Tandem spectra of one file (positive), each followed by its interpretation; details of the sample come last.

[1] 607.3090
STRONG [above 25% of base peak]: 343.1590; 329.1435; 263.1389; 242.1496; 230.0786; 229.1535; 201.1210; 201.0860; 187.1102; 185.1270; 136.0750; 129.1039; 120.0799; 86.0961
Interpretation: Ion formula probably C28H43N6O9+. This scan alone may not settle the call. Retention time: 3.7 min.
Peak formulas, by exact mass: 343.1590 = C14H23N4O6+; 329.1435 = C13H21N4O6+; 263.1389 = C14H19N2O3+; 242.1496 = C11H20N3O3+; 229.1535 = C11H21N2O3+; 201.0860 = C8H13N2O4+; 187.1102 = C11H13N3+•; 136.0750 = C8H10NO+; 120.0799 = C8H10N+; 86.0961 = C5H12N+

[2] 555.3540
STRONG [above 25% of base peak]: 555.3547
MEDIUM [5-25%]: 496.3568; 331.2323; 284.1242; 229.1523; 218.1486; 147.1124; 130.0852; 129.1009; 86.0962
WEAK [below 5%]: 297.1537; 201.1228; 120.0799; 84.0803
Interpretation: Small ions: 147.1124 C6H15N2O2+, 120.0799 C8H10N+, 86.0962 C5H12N+, 84.0803 C5H10N+. Commonly read as 120.0799 (phenylalanine immonium), 86.0962 (leucine or isoleucine immonium), 84.0803 (lysine or pipecolate immonium), though other structures fit. Retention time: 3.7 min.

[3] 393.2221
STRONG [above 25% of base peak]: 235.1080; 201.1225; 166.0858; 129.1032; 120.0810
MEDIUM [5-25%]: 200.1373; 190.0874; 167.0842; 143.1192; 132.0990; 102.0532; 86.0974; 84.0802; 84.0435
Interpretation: Small ions: 120.0810 C8H10N+, 84.0802 C5H10N+, 84.0435 C4H6NO+. Commonly read as 120.0810 (phenylalanine immonium), 84.0435 (glutamate or glutamine fragment), though other structures fit. Retention time: 3.7 min.

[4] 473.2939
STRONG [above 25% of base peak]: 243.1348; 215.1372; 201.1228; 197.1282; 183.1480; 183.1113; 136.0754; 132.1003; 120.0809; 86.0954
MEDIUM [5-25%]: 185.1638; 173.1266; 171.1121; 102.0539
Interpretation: Small ions: 171.1121 C8H15N2O2+, 136.0754 C8H10NO+, 120.0809 C8H10N+. Commonly read as 136.0754 (tyrosine immonium), 120.0809 (phenylalanine immonium), though other structures fit. Retention time: 3.8 min.

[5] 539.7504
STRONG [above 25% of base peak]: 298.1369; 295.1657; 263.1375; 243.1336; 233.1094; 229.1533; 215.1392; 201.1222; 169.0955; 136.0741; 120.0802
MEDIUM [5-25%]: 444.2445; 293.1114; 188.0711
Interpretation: Small ions: 120.0802 C8H10N+. Commonly read as 120.0802 (phenylalanine immonium), though other structures fit. Retention time: 3.8 min.

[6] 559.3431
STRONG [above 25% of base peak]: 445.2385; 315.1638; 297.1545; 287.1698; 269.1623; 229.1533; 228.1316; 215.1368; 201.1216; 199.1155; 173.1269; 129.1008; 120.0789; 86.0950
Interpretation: C25H47N6O8+; most likely C25H46N6O8 as [M+H]+. No structure assigned. This scan alone may not settle the call. Retention time: 3.8 min.
Peak formulas, by exact mass: 445.2385 = C18H33N6O7+ loss of C7H14O; 287.1698 = C12H23N4O4+; 229.1533 = C11H21N2O3+; 228.1316 = C8H16N6O2+•

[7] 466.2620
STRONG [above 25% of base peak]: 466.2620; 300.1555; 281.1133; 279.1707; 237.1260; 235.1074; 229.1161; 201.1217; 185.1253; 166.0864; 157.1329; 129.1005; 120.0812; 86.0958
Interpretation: Small ions: 166.0864 C9H12NO2+, 157.1329 C8H17N2O+, 86.0958 C5H12N+. Commonly read as 86.0958 (leucine or isoleucine immonium), though other structures fit. Retention time: 3.8 min.

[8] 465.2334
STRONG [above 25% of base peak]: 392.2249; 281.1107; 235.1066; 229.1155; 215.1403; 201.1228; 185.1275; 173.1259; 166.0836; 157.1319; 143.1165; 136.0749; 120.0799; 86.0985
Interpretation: Ion formula probably C22H33N4O7+. Retention time: 3.8 min.

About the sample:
Source: Homo sapiens
MS platform: maXis
Clinical group: cystic fibrosis
Method: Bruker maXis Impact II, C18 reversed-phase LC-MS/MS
Extract: ethyl acetate and methanol
Material: sputum
Dataset: Longitudinal CF Sputum Samples
